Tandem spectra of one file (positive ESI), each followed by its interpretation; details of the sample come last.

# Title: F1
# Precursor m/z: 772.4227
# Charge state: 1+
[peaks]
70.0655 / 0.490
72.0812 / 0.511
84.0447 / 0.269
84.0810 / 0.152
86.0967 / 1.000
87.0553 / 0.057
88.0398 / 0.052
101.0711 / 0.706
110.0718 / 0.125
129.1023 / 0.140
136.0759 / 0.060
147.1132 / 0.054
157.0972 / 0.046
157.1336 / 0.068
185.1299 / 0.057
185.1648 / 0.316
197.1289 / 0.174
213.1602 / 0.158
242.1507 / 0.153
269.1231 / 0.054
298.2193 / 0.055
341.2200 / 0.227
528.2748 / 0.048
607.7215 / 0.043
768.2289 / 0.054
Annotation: Fragments with one fitting formula: 101.0711 C4H9N2O+, 86.0967 C5H12N+, 84.0447 C4H6NO+, 72.0812 C4H10N+, 70.0655 C4H8N+. Often a marker: 86.0967 (leucine or isoleucine immonium), 84.0447 (glutamate or glutamine fragment), 70.0655 (proline immonium); isomers are possible. No formula scored well. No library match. Eluted at 2.7 min.

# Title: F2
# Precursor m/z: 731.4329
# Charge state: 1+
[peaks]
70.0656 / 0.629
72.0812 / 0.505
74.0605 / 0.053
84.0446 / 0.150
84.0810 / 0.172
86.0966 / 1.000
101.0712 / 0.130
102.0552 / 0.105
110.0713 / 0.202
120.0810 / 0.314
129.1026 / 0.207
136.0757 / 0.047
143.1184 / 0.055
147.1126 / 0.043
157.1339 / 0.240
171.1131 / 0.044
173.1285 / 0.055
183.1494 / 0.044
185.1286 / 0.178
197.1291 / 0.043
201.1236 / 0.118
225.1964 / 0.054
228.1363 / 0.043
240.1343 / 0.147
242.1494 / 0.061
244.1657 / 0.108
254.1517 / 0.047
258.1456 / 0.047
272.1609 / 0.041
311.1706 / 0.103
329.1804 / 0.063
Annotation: Ion formula probably C32H59N8O11+. A better scan would help confirm this. (p = 0.62). Eluted at 2.9 min.

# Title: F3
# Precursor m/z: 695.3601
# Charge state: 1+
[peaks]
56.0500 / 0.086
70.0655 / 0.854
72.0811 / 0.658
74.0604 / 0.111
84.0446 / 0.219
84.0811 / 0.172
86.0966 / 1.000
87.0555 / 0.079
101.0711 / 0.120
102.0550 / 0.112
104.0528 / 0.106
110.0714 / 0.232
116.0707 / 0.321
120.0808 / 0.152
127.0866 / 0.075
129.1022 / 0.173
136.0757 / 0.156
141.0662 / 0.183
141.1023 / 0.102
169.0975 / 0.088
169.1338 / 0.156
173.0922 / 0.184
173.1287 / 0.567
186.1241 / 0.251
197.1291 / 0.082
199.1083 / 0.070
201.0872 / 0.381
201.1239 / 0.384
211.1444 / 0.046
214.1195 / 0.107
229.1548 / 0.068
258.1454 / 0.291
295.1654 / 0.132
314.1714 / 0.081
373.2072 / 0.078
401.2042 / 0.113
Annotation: Fragments with one fitting formula: 116.0707 C5H10NO2+, 110.0714 C5H8N3+, 86.0966 C5H12N+, 72.0811 C4H10N+, 70.0655 C4H8N+. Often a marker: 110.0714 (histidine immonium), 86.0966 (leucine or isoleucine immonium), 70.0655 (proline immonium); isomers are possible. No formula scored well. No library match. Eluted at 3.0 min.

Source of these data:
Source: Mus musculus
MS platform: Q Exactive
Study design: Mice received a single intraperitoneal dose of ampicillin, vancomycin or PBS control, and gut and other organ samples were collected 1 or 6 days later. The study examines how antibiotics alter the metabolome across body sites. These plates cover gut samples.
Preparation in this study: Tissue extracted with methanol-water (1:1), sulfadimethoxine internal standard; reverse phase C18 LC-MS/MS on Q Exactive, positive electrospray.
Extract: methanol-water (1:1)
Method: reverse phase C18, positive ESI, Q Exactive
Project: ABX 3D Mouse Plates 1-16
